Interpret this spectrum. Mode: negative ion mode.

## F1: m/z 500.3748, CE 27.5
(457.369 100.00) (C30H49O3- loss of HNCO) | (181.087 24.90) (C10H13O3-) | (265.144 23.90) (C15H21O4-) | (457.224 23.30) | (207.140 18.01) (C13H19O2-) | (111.045 17.20) (C6H7O2-) | (263.129 15.50) (C15H19O4-) | (265.109 12.50) | (458.374 12.50) | (209.082 11.40) (C11H13O4-) | (277.144 10.40) (C16H21O4-) | (264.132 9.00) | (223.098 8.80) (C12H15O4-) | (208.142 8.50) | (125.061 8.10) (C7H9O2-) | (182.090 7.10) | (263.094 7.10) | (205.124 5.90) (C13H17O2-) | (183.066 5.80) (C9H11O4-) | (210.085 5.70) | (193.087 5.40) (C11H13O3-) | (223.061 5.10) | (250.154 5.00) | (95.051 4.60) (C6H7O-) | (278.112 4.30) | (207.068 4.20) | (195.065 4.00) | (277.108 3.80)
Annotation: Tentative composition C31H50NO4-. Confidence 0.83.
Chance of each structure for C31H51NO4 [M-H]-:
0.15 CC(C)C1CCC2(C(=O)O)CCC3(C)C(CCC4C5(C)CCC(OC(N)=O)C(C)(C)C5CCC43C)C12
0.85 other

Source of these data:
Organism listed for the study: Callistemon rigidus
Acquired on: Q Exactive
Project: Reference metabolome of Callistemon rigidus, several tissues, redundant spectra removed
